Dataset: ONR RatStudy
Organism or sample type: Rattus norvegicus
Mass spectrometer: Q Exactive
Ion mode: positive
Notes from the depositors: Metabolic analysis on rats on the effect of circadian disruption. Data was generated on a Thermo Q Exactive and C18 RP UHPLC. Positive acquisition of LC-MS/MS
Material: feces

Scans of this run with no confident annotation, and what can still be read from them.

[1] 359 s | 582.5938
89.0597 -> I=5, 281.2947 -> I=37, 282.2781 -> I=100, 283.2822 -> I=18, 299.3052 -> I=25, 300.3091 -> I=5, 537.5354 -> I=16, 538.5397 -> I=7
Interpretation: Tentative composition C36H76N3O2+.
Peak assignments: m/z 537.5354 C34H69N2O2+ (C2H7N lost) | m/z 299.3052 C18H39N2O+ | m/z 282.2781 C18H36NO+ | m/z 281.2947 C18H37N2+
Structure candidates for C36H72N2O2 [M+NH4]+, most likely first: N-[2-(hexadecanoylamino)ethyl]octadecanamide, CCCCCCCCCCCCCCCCCC(=O)NCCNC(=O)CCCCCCCCCCCCCCC, p=0.16 | not listed, p=0.84

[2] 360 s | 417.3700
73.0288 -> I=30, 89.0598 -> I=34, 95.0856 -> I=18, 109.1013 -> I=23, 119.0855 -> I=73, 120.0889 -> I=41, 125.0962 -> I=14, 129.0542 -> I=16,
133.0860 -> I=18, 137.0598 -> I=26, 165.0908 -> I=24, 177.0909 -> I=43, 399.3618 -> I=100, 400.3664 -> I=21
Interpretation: Tentative composition C28H49O2+.
Peak assignments: m/z 399.3618 C28H47O+ (H2O lost) | m/z 177.0909 C11H13O2+ | m/z 165.0908 C10H13O2+ | m/z 137.0598 C8H9O2+ | m/z 125.0962 C8H13O+ | m/z 119.0855 C9H11+ | m/z 109.1013 C8H13+ | m/z 95.0856 C7H11+ | m/z 73.0288 C3H5O2+
Structure candidates for C28H48O2 [M+H]+, most likely first: 6-oxocampestanol, CC(C)C(C)CCC(C)C1CCC2C3CC(=O)C4CC(O)CCC4(C)C3CCC12C, p=0.08 | CC(C)CCCC(C)C1CC(C)(O)C2C3=CCC4CC(O)CCC4(C)C3CCC12C, p=0.05 | CC(C)CCCC(C)C1CC(O)C2(C)C3=CCC4CC(O)CCC4(C)C3CCC12C, p=0.04 | not listed, p=0.83

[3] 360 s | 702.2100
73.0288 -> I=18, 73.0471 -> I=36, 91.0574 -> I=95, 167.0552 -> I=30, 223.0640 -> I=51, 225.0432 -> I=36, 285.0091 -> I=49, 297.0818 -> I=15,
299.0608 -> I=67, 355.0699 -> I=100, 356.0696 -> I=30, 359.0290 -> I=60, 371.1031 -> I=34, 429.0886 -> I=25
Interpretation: Reads as siloxane background ion.
